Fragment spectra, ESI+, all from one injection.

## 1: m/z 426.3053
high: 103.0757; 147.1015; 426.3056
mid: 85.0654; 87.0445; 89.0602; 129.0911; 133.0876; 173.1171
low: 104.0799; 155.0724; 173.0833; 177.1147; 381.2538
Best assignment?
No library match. No formula scored well. Fragments with one fitting formula: 89.0602 C4H9O2+, 87.0445 C4H7O2+. Often a marker: 89.0602 (polyethylene glycol unit); isomers are possible. tR 3.3 min.

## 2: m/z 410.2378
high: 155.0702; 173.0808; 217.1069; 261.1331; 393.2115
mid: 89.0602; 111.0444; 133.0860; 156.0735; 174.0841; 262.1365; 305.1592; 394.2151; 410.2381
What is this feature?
Likely formula C18H32O9 ([M+NH4]+, ion C18H36NO9+). (p = 0.89). tR 3.3 min.
Chance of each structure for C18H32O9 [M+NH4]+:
  O=C1CCCCC(=O)OCCOCCOCCOCCOCCOCCO1 (in silico): 0.12
  other: 0.88

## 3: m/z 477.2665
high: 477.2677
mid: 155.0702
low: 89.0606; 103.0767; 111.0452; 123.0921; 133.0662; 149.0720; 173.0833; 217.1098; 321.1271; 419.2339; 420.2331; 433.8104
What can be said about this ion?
Ion formula C21H42NaO10+; adduct and structure open. Another ion of the same compound would help confirm this. tR 3.3 min.

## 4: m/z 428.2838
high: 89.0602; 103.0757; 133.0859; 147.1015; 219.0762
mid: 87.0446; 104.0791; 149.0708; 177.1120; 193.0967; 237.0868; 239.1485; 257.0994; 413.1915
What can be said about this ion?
Ion formula C19H42NO9+; adduct and structure open. This scan alone may not settle the call. (p = 0.91). tR 3.3 min.

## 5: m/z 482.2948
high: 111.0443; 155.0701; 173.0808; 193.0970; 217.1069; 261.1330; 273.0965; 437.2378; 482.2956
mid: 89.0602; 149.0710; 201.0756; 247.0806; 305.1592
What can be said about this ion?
Tentative composition C22H44NO10+. (p = 0.60). tR 3.3 min.

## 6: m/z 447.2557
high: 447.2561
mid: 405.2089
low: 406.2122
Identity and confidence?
Likely formula C20H40O9 ([M+Na]+, ion C20H40NaO9+). Likely class: Organooxygen compounds. Another ion of the same compound would help confirm this. (p = 0.87). tR 3.3 min.

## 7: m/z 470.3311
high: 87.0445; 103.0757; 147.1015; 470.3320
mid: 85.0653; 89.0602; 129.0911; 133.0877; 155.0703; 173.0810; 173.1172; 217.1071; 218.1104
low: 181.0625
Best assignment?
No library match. No formula scored well. Fragments with one fitting formula: 89.0602 C4H9O2+, 87.0445 C4H7O2+. Often a marker: 89.0602 (polyethylene glycol unit); isomers are possible. tR 3.3 min.

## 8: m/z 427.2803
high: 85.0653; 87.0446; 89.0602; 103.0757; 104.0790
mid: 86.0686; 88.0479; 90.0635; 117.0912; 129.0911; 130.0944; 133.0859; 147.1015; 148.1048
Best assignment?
Likely formula C20H40O9 ([M+H]+, ion C20H41O9+). The selected precursor is its M+2 isotope peak. (p = 0.83). tR 3.4 min.

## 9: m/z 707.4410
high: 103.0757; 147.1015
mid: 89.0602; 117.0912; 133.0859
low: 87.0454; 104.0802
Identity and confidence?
Tentative composition C32H67O16+. (p = 0.64). tR 3.4 min.
Chance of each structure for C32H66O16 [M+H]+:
  COCCOCCOCCOCCOCCOCCOCCOCCOCCOCCOCCOCCOCCOCCOCCOC: 0.46
  other: 0.54

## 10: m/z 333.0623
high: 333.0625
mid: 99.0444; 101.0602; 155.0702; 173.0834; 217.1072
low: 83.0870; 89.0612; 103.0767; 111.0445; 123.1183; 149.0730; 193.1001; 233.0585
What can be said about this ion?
[M+Na]+ of C12H14N4O4S, probably Sulfadimethoxine, COc1cc(NS(=O)(=O)c2ccc(N)cc2)nc(OC)n1. Likely class: Benzene and substituted derivatives. Another ion of the same compound would help confirm this. (p = 0.74). tR 3.4 min.

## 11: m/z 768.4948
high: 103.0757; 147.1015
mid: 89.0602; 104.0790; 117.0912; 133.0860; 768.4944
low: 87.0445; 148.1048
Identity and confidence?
Peaks explained: 147.1015 C7H15O3+, 117.0912 C6H13O2+, 103.0757 C5H11O2+, 89.0602 C4H9O2+. Tentatively COCCOCCOCCOCCOCCOCCOCCOCCOCCOCCOCCOCCOCCOCCOCCOCCOC (C34H70O17, [M+NH4]+). (p = 0.64). tR 3.4 min.
Chance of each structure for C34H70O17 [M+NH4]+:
  COCCOCCOCCOCCOCCOCCOCCOCCOCCOCCOCCOCCOCCOCCOCCOCCOC: 0.64
  other: 0.36

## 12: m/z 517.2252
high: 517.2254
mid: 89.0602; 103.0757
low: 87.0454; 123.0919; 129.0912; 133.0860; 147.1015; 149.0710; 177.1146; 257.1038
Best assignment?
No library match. Tentative formulas, best first: C19H37N2O14+, score 0.13. Fragments with one fitting formula: 89.0602 C4H9O2+, 87.0454 C4H7O2+. Often a marker: 89.0602 (polyethylene glycol unit); isomers are possible. tR 3.4 min.

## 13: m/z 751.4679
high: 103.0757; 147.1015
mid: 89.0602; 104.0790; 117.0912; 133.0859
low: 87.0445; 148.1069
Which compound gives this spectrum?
Tentative composition C34H71O17+. (p = 0.64). tR 3.4 min.
Chance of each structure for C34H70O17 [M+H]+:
  COCCOCCOCCOCCOCCOCCOCCOCCOCCOCCOCCOCCOCCOCCOCCOCCOC: 0.46
  other: 0.54

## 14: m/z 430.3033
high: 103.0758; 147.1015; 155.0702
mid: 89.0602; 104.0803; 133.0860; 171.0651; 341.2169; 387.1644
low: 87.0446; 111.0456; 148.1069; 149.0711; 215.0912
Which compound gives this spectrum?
Fragments: 147.1015 C7H15O3+, 103.0758 C5H11O2+, 89.0602 C4H9O2+. Tentative composition C19H44NO9+. (p = 0.75). tR 3.4 min.

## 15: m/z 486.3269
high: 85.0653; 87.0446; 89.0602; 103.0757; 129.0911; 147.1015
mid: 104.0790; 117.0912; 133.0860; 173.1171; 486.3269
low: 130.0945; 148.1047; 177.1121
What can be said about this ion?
Peaks explained: 147.1015 C7H15O3+, 129.0911 C7H13O2+, 103.0757 C5H11O2+, 89.0602 C4H9O2+, 87.0446 C4H7O2+, 85.0653 C5H9O+. Tentatively C=CCOCCOCCOCCOCCOCCOCCOCCOCCOCCOC (C22H44O10, [M+NH4]+). Likely class: Organooxygen compounds. (p = 0.61). tR 3.4 min.
Chance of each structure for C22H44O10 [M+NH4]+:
  C=CCOCCOCCOCCOCCOCCOCCOCCOCCOCCOC: 0.61
  other: 0.39

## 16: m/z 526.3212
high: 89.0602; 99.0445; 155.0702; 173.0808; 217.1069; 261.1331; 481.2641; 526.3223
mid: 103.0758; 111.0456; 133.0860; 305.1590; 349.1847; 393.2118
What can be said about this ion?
Tentative composition C24H48NO11+. (p = 0.53). tR 3.4 min.

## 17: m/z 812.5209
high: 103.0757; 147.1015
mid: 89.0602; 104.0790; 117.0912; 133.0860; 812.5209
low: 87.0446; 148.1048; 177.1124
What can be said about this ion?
Assigned ions: 147.1015 C7H15O3+, 117.0912 C6H13O2+, 103.0757 C5H11O2+, 89.0602 C4H9O2+. Tentatively COCCOCCOCCOCCOCCOCCOCCOCCOCCOCCOCCOCCOCCOCCOCCOCCOCCOC (C36H74O18, [M+NH4]+). Likely class: Organooxygen compounds. (p = 0.58). tR 3.4 min.
Chance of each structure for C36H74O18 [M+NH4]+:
  COCCOCCOCCOCCOCCOCCOCCOCCOCCOCCOCCOCCOCCOCCOCCOCCOCCOC: 0.58
  COCCOCCOCCOCCOCCOCC(COCCOCCOCCOCCOCCOC)OCCOCCOCCOCCOCCOC: 0.05
  other: 0.37

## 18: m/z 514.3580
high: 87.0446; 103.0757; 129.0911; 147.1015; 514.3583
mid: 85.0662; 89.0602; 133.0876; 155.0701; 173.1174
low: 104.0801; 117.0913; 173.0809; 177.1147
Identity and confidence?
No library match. No formula scored well. Fragments with one fitting formula: 89.0602 C4H9O2+, 87.0446 C4H7O2+. Often a marker: 89.0602 (polyethylene glycol unit); isomers are possible. tR 3.4 min.

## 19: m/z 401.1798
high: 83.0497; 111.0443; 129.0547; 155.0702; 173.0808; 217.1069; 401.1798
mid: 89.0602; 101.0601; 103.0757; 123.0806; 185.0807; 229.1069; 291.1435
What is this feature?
Likely magnesium adduct ion: MgC13H33N2O8S+. (p = 0.63). tR 3.5 min.

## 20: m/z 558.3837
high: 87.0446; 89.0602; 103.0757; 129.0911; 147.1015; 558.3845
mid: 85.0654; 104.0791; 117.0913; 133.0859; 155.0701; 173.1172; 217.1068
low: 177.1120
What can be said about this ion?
Likely formula C26H52O11 ([M+NH4]+, ion C26H56NO11+). This scan alone may not settle the call. (p = 0.79). tR 3.5 min.
Chance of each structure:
  COCCOCCOCCOCCOCCOCCOCCOCCOCCCCC(=O)OC(C)(C)C as [M+NH4]+ (in silico): 0.06
  CCCNCCOCCOCCOCCOCCOCCOCCOCCOCCOCCOCCOC as [M+H]+: 0.05
  other: 0.89

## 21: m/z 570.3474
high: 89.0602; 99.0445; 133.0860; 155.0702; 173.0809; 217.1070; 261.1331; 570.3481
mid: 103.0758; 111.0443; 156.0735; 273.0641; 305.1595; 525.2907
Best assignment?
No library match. Tentative formulas, best first: C26H52NO12+, score 0.29. Mass differences fit C2H7N to 525.2907. Fragments with one fitting formula: 89.0602 C4H9O2+. Often a marker: 89.0602 (polyethylene glycol unit); isomers are possible. tR 3.5 min.

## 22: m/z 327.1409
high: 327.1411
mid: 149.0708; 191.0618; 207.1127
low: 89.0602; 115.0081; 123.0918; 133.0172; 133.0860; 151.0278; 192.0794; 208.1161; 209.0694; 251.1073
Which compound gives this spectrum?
Likely calcium adduct ion: CaC14H27N2O2S+. (p = 0.51). tR 3.5 min.

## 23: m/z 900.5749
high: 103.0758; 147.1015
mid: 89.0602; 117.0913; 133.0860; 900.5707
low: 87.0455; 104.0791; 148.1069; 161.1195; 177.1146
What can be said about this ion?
Likely formula C40H82O20 ([M+NH4]+, ion C40H86NO20+). (p = 0.80). tR 3.5 min.
Chance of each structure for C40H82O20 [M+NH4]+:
  COCCOCCOCCOCCOCCOCCOCCOCCOCCOCCOCCOCCOCCOCCOCCOCCOCCOCCOCCOC (in silico): 0.17
  other: 0.83

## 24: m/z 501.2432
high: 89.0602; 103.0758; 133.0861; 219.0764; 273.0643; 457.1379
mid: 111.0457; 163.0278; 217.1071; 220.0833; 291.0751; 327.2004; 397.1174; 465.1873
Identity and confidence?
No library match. No formula scored well. Fragments with one fitting formula: 111.0457 C6H7O2+, 89.0602 C4H9O2+. Often a marker: 89.0602 (polyethylene glycol unit); isomers are possible. tR 3.5 min.

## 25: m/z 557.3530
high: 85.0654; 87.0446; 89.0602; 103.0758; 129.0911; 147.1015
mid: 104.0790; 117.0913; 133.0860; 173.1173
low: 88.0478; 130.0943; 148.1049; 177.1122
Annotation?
Tentatively C=CCOCCOCCOCCOCCOCCOCCOCCOCCOCCOCCOCCOC (C26H52O12, [M+H]+). Likely class: Organooxygen compounds. (p = 0.61). tR 3.6 min.
Chance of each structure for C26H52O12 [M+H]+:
  C=CCOCCOCCOCCOCCOCCOCCOCCOCCOCCOCCOCCOC: 0.61
  COCCOCCOCCOCCOCCOCCOCCOCCOCCOCCOC1CCCCO1: 0.06
  C=COCCCOCCOCCOCCOCCOCCOCCOCCOCCOCCOCCOC: 0.03
  other: 0.30

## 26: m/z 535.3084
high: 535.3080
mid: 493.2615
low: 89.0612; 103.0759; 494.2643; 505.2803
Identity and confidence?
Fragments: 493.2615 C21H42NaO11+, 103.0759 C5H11O2+, 89.0612 C4H9O2+. Tentative composition C24H48NaO11+. (p = 0.65). tR 3.6 min.
Chance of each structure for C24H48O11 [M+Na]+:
  C=CCOCCOCCOCCOCCOCCOCCOCCOCCOCCOCCOC: 0.31
  other: 0.69

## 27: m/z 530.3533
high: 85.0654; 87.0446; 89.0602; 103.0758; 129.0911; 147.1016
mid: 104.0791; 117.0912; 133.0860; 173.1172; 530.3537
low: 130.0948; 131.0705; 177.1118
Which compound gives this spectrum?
Fragments: 103.0758 C5H11O2+, 87.0446 C4H7O2+. Tentatively C=CCOCCOCCOCCOCCOCCOCCOCCOCCOCCOCCOC (C24H48O11, [M+NH4]+). (p = 0.52). tR 3.6 min.
Chance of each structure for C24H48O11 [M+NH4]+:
  C=CCOCCOCCOCCOCCOCCOCCOCCOCCOCCOCCOC: 0.52
  C=COCCCOCCOCCOCCOCCOCCOCCOCCOCCOCCOC: 0.03
  other: 0.45

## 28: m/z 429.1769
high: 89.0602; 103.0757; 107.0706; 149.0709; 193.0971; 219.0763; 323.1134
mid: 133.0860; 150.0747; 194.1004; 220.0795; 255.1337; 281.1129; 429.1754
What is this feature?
Peaks explained: 219.0763 C11H11N2O3+, 193.0971 C10H13N2O2+, 149.0709 C8H9N2O+, 107.0706 C4H11O3+. Tentative composition C21H25N4O6+. (p = 0.56). tR 3.6 min.
Chance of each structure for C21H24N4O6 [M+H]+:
  Cc1ccc(NC(=O)Nc2ccc(C)c(NC(=O)OCCOCCO)c2)cc1N=C=O (in silico): 0.14
  other: 0.86

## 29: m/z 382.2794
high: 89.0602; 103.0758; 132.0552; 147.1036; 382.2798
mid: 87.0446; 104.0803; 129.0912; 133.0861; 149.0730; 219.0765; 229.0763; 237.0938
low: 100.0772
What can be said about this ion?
Assigned ions: 147.1036 C7H15O3+, 103.0758 C5H11O2+, 89.0602 C4H9O2+. Tentative composition C18H40NO7+. (p = 0.76). tR 3.6 min.

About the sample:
Source: Homo sapiens
Acquired on: Q Exactive
Study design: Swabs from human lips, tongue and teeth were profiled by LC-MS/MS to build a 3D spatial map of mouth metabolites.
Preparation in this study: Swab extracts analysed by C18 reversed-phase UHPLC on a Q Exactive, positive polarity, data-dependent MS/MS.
Method: C18 RP-UHPLC, Q Exactive, positive mode
Material: mouth swab
Dataset: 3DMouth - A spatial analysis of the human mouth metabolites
